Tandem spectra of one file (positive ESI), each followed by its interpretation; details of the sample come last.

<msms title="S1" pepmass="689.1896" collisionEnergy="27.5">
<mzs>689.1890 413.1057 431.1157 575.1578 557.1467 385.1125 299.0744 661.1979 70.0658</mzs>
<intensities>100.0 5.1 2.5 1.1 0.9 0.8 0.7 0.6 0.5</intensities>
<assignment>"C27H38NaO19+ (precursor)" "C16H22NaO11+" "C16H24NaO12+" "C22H32NaO16+" "C22H30NaO15+" "" "C11H16NaO8+" "C26H38NaO18+ (CO lost)" ""</assignment>
</msms>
Tentative composition C27H38NaO19+.
Possible structures for C27H38O19 [M+Na]+ (probability): CC(=O)OC1COC(OC2C(OC(C)=O)COC(OC3C(OC(C)=O)COC(OC(C)=O)C3OC(C)=O)C2OC(C)=O)C(O)C1O (in silico) (0.09); CC(=O)OC1OCC(OC2OCC(OC3OCC(O)C(OC(C)=O)C3O)C(OC(C)=O)C2OC(C)=O)C(OC(C)=O)C1OC(C)=O (in silico) (0.03); none of these (0.88)

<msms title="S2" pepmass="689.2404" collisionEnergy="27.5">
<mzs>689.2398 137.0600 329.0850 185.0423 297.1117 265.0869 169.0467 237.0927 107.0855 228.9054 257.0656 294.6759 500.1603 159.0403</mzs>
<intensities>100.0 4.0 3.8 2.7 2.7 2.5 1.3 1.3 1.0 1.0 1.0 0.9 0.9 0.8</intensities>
<assignment>"C32H42NaO15+ (precursor)" "C8H9O2+" "C12H18NaO9+" "C6H10NaO5+" "C18H17O4+" "C17H13O3+" "C6H10NaO4+" "" "C8H11+" "" "C11H13O7+" "" "" ""</assignment>
</msms>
Tentative composition C32H42NaO15+.

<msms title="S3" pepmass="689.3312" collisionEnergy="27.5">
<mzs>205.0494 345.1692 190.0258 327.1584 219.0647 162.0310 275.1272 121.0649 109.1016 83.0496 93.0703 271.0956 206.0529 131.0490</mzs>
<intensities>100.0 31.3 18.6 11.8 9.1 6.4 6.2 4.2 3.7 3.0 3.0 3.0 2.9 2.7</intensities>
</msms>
Tentative formulas, best first: C40H49O10+ 0.77. The first would be C40H48O10 as [M+H]+. Under C40H49O10+: fragment formulas: 345.1692 C20H25O5+, 327.1584 C20H23O4+, 275.1272 C16H19O4+, 219.0647 C12H11O4+, 205.0494 C11H9O4+, 121.0649 C8H9O+.

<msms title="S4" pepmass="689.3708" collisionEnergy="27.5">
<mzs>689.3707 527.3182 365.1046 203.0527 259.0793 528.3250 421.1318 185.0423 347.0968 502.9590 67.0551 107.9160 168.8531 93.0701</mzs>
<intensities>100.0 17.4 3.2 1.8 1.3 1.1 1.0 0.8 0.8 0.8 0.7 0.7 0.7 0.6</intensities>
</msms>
Losses from the precursor: C6H10O5 to 527.3182. Tentative formulas, best first: C38H57O9S+ 0.39.

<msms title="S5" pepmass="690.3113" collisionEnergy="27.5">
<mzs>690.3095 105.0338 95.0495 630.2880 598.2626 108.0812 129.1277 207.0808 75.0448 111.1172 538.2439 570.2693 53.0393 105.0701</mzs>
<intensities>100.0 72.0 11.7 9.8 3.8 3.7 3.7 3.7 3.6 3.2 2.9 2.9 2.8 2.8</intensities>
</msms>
By mass alone: 129.1277 C8H17O+, 108.0812 C7H10N+, 95.0495 C6H7O+, 75.0448 C3H7O2+. Tentative formulas, best first: C28H53NO16P+ 0.09.

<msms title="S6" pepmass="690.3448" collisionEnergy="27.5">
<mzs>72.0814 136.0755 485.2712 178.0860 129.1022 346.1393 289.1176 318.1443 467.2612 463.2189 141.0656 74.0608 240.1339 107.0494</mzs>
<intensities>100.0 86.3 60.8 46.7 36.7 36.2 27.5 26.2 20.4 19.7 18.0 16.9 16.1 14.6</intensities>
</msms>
By mass alone: 141.0656 C6H9N2O2+, 107.0494 C7H7O+, 74.0608 C3H8NO+, 72.0814 C4H10N+.

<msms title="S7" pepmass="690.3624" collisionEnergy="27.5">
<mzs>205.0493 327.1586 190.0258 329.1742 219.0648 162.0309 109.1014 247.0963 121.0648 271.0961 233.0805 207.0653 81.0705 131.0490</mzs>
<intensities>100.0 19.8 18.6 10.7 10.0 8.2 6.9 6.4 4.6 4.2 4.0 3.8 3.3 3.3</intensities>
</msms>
By mass alone: 109.1014 C8H13+. Tentative formulas, best first: C40H52NO9+ 0.23.

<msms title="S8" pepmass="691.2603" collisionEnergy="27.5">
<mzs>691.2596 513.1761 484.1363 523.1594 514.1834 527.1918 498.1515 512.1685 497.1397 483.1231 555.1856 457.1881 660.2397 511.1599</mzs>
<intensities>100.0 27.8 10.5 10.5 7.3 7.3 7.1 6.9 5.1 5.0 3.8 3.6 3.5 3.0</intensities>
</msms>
Tentative formulas, best first: C35H39N4O11+ 0.25.

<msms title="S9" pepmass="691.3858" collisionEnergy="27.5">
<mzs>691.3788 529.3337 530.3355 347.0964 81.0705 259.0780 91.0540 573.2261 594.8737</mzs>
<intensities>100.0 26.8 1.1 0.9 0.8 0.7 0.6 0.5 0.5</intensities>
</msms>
Losses from the precursor: C6H10O5 to 529.3337. Tentative formulas, best first: C29H59N2O16+ 0.09.

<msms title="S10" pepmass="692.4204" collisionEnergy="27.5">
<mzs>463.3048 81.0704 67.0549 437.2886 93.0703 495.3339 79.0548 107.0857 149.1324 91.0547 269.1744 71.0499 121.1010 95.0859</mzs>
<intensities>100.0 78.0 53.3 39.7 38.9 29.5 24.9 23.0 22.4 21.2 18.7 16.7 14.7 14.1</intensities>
<assignment>"" "C6H9+" "C5H7+" "C25H41O6+" "C7H9+" "C28H47O7+" "C6H7+" "C8H11+" "C11H17+" "C7H7+" "C15H25O4+" "C4H7O+" "C9H13+" "C7H11+"</assignment>
</msms>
Tentative composition C34H62NO13+.

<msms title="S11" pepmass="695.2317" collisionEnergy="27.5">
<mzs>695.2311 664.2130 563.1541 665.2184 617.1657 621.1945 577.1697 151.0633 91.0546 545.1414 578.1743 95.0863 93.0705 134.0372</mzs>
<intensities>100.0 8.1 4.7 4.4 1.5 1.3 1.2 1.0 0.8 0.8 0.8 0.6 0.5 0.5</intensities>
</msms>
By mass alone: 95.0863 C7H11+, 93.0705 C7H9+, 91.0546 C7H7+.

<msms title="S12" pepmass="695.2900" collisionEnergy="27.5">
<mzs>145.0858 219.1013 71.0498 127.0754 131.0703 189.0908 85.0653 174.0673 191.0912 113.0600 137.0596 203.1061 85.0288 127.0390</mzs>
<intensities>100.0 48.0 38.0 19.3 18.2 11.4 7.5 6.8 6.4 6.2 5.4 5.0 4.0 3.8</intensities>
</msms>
Tentative formulas, best first: C34H47O15+ 0.81; C29H47N2O17+ 0.10. The first would be C34H46O15 as [M+H]+. Under C34H47O15+: main product ions: 219.1013 C13H15O3+, 203.1061 C13H15O2+, 191.0912 C8H15O5+, 189.0908 C12H13O2+, 145.0858 C7H13O3+, 137.0596 C8H9O2+, 131.0703 C6H11O3+, 127.0754 C7H11O2+, 113.0600 C6H9O2+, 85.0653 C5H9O+, 85.0288 C4H5O2+, 71.0498 C4H7O+.

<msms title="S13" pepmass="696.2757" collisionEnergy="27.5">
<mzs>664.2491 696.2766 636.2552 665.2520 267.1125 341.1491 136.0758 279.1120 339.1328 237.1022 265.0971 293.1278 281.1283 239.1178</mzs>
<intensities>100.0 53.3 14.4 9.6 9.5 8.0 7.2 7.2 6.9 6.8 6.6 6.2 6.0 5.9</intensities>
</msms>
Losses from the precursor: CH4O to 664.2491, C2H4O2 to 636.2552. By mass alone: 136.0758 C8H10NO+. Tentative formulas, best first: C35H42N3O12+ 0.09.

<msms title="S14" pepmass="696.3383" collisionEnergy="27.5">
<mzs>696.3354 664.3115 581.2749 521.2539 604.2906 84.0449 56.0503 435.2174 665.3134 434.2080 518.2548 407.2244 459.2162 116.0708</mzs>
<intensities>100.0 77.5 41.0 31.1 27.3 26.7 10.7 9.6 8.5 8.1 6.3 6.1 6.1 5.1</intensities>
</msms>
Losses from the precursor: CH4O to 664.3115. By mass alone: 116.0708 C5H10NO2+, 84.0449 C4H6NO+, 56.0503 C3H6N+.

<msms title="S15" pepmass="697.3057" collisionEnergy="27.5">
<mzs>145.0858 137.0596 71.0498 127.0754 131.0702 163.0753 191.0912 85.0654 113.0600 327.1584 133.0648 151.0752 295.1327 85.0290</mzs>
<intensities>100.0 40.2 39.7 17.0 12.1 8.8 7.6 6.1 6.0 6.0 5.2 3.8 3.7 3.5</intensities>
<assignment>"C7H13O3+" "C8H9O2+" "C4H7O+" "C7H11O2+" "C6H11O3+" "C10H11O2+" "C8H15O5+" "C5H9O+" "C6H9O2+" "C20H23O4+" "C9H9O+" "" "" ""</assignment>
</msms>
Tentative composition C34H49O15+.

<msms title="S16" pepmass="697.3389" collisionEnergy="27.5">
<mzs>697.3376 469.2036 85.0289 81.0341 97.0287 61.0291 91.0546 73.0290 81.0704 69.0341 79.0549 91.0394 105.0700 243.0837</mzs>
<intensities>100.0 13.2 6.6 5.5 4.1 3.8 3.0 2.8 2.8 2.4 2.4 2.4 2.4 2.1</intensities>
<assignment>"C33H54NaO14+ (precursor)" "C21H34NaO10+" "C4H5O2+" "C5H5O+" "C5H5O2+" "C2H5O2+" "C7H7+" "C3H5O2+" "C6H9+" "C4H5O+" "C6H7+" "C3H7O3+" "C8H9+" "C9H16NaO6+"</assignment>
</msms>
A weak lead: MGDG 24:4;O4, C33H54O14, [M+Na]+.

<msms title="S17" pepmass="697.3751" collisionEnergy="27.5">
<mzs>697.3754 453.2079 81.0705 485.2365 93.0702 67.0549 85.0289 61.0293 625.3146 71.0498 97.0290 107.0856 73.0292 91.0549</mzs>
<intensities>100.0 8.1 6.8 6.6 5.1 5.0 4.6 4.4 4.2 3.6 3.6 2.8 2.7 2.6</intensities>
<assignment>"C34H58NaO13+ (precursor)" "C21H34NaO9+" "C6H9+" "" "C7H9+" "C5H7+" "C4H5O2+" "C2H5O2+" "" "C4H7O+" "C5H5O2+" "C8H11+" "C3H5O2+" "C7H7+"</assignment>
</msms>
Tentative composition C34H58NaO13+.

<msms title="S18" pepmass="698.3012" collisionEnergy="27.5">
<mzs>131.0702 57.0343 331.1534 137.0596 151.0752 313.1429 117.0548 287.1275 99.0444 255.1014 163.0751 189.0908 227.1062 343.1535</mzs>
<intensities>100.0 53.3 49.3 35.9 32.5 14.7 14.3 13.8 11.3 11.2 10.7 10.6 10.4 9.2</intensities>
<assignment>"C6H11O3+" "C3H5O+" "C19H23O5+" "C8H9O2+" "C9H11O2+" "C19H21O4+" "C5H9O3+" "C17H19O4+" "C5H7O2+" "C16H15O3+" "C10H11O2+" "C12H13O2+" "C15H15O2+" "C20H23O5+"</assignment>
</msms>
Tentative composition C33H48NO15+.

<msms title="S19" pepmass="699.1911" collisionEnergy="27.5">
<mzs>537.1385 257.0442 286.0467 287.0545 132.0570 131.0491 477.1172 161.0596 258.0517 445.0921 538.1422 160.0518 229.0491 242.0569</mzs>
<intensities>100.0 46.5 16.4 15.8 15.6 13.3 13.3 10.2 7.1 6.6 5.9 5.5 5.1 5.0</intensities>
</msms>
Losses from the precursor: C6H10O5 to 537.1385. Tentative formulas, best first: C34H35O16+ 0.88. The first would be C34H34O16 as [M+H]+. Under C34H35O16+: fragment formulas: 537.1385 C28H25O11+, 477.1172 C26H21O9+, 445.0921 C25H17O8+, 287.0545 C15H11O6+, 257.0442 C14H9O5+, 229.0491 C13H9O4+, 161.0596 C10H9O2+, 131.0491 C9H7O+.

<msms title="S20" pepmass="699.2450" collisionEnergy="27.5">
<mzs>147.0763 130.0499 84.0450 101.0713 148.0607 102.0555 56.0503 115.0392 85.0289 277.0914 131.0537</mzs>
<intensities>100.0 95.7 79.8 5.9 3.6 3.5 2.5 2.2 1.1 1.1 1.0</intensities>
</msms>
Tentative formulas, best first: C27H43N2O19+ 0.55. Under C27H43N2O19+: peaks explained: 147.0763 C5H11N2O3+, 130.0499 C5H8NO3+, 101.0713 C4H9N2O+, 84.0450 C4H6NO+.

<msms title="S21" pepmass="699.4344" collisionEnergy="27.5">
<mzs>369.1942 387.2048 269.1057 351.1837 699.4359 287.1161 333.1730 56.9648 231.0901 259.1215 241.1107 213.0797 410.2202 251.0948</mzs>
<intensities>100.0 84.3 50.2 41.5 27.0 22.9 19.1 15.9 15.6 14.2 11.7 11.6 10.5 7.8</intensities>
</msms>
Tentative formulas, best first: C36H64N2O9P+ 0.20.

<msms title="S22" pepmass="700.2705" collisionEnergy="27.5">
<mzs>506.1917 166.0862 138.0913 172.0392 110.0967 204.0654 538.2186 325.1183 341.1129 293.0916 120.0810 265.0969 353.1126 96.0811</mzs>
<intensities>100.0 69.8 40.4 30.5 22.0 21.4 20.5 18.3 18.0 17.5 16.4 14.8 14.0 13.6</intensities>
<assignment>"C27H28N3O7+" "C9H12NO2+" "C8H12NO+" "C10H6NO2+" "C7H12N+" "C11H10NO3+" "C28H32N3O8+" "C18H17N2O4+" "C18H17N2O5+" "C17H13N2O3+" "C8H10N+" "C16H13N2O2+" "C19H17N2O5+" "C6H10N+"</assignment>
</msms>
Tentative composition C34H42N3O13+.

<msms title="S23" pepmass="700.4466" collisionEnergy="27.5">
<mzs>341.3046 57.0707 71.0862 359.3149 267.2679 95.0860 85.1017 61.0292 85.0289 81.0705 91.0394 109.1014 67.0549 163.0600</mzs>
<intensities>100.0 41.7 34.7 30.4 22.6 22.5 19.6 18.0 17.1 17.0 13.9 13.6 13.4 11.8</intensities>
<assignment>"C21H41O3+" "C4H9+" "C5H11+" "C21H43O4+" "C18H35O+" "C7H11+" "C6H13+" "C2H5O2+" "C4H5O2+" "C6H9+" "C3H7O3+" "C8H13+" "C5H7+" "C6H11O5+"</assignment>
</msms>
Tentative composition C33H66NO14+.

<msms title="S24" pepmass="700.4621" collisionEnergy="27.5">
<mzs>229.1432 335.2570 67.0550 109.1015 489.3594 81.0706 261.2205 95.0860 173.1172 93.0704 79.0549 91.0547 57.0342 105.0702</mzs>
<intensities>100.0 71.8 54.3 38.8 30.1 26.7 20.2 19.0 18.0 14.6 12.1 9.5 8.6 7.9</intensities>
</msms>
Tentative formulas, best first: C37H66NO11+ 0.61. The first would be C37H62O11 as [M+NH4]+. Under C37H66NO11+: peaks explained: 489.3594 C30H49O5+, 335.2570 C21H35O3+, 261.2205 C18H29O+, 229.1432 C12H21O4+, 173.1172 C9H17O3+, 109.1015 C8H13+, 105.0702 C8H9+, 95.0860 C7H11+, 93.0704 C7H9+, 91.0547 C7H7+, 81.0706 C6H9+, 79.0549 C6H7+, 67.0550 C5H7+, 57.0342 C3H5O+.

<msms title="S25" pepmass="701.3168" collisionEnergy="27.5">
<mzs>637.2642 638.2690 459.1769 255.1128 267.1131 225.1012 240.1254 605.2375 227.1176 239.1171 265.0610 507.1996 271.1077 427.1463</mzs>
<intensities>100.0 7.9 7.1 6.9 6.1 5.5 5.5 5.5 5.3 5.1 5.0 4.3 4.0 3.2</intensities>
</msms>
Unassigned.

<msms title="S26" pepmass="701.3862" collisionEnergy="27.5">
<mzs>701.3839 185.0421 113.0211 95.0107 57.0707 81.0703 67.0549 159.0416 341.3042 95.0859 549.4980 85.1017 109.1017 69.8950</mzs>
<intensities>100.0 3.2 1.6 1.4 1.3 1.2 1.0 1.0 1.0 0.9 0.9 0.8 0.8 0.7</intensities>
<assignment>"C37H58NaO11+ (precursor)" "C6H10NaO5+" "C3H6NaO3+" "C3H4NaO2+" "C4H9+" "C6H9+" "C5H7+" "C8H8NaO2+" "C21H41O3+" "C7H11+" "" "C6H13+" "C8H13+" ""</assignment>
</msms>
Tentative composition C37H58NaO11+.
Possible structures for C37H58O11 [M+Na]+ (probability): CC(=O)OC1(C)C(O)C(O)CC2(C)C1CCC1(C)C2CC=C2C3CC(C)(C)CCC3(C(=O)OC3OC(CO)C(O)C(O)C3O)CCC21C (0.13); none of these (0.87)

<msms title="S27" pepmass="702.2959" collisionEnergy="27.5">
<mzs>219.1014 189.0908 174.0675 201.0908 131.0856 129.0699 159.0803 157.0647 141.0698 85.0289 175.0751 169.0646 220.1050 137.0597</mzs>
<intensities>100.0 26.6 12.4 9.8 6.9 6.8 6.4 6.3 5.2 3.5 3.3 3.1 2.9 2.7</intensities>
<assignment>"C13H15O3+" "C12H13O2+" "C11H10O2+•" "C13H13O2+" "C10H11+" "C10H9+" "C11H11O+" "C11H9O+" "C11H9+" "" "" "" "" ""</assignment>
</msms>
[M+NH4]+ of C32H44O16; a weak lead is COc1cc(C2c3cc(O)c(OC)cc3CC(CO)C2COC2OC(CO)C(O)C(O)C2OC2OC(CO)C(O)C(O)C2O)ccc1O or something close to it. Class: Lignan glycosides.
Possible structures for C32H44O16 [M+NH4]+ (probability): COc1cc(C2c3cc(O)c(OC)cc3CC(CO)C2COC2OC(CO)C(O)C(O)C2OC2OC(CO)C(O)C(O)C2O)ccc1O (0.13); Clemastanin B, COc1cc(CC2COC(c3ccc(OC4OC(CO)C(O)C(O)C4O)c(OC)c3)C2CO)ccc1OC1OC(CO)C(O)C(O)C1O (0.08); none of these (0.79)

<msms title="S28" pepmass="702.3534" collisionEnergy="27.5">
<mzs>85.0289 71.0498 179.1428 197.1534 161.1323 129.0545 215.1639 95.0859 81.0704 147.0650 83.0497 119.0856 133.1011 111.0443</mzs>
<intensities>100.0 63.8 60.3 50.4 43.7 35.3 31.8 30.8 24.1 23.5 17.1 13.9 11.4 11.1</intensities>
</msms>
Tentative formulas, best first: C30H56NO17+ 0.76. The first would be C30H52O17 as [M+NH4]+. Under C30H56NO17+: peaks explained: 215.1639 C12H23O3+, 197.1534 C12H21O2+, 179.1428 C12H19O+, 161.1323 C12H17+, 147.0650 C6H11O4+, 133.1011 C10H13+, 129.0545 C6H9O3+, 119.0856 C9H11+, 111.0443 C6H7O2+, 95.0859 C7H11+, 85.0289 C4H5O2+, 83.0497 C5H7O+, 81.0704 C6H9+, 71.0498 C4H7O+.

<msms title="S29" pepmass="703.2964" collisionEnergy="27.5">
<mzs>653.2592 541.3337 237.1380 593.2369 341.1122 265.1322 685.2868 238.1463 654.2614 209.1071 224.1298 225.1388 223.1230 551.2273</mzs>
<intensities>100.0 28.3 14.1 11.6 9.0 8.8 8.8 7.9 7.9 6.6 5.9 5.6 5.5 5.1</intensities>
<assignment>"C36H37N4O8+ (CH6O2 lost)" "" "C16H17N2+" "C33H37O10+" "C18H17N2O5+" "" "C37H41N4O9+ (H2O lost)" "" "" "C14H13N2+" "" "C15H17N2+" "C15H15N2+" ""</assignment>
</msms>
C37H43N4O10+; most likely C37H42N4O10 as [M+H]+. No structure assigned.
Possible structures for C37H42N4O10 [M+H]+ (probability): CCC1c2cc3[nH]c(c(C(=O)C(=O)OC)c4nc(cc5[nH]c(cc(n2)C1C)c(C(C)=O)c5C)C(C)(O)C4(O)CCC(=O)OC)c(C(=O)OC)c3C (0.16); CCC1(O)c2cc3[nH]c(c(C(=O)C(=O)OC)c4nc(cc5[nH]c(cc(n2)C1(C)O)c(C(C)=O)c5C)C(C)C4CCC(=O)OC)c(C(=O)OC)c3C (0.10); none of these (0.74)

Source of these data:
Source given for the study: Clematis chinensis
MS platform: Q Exactive
Study: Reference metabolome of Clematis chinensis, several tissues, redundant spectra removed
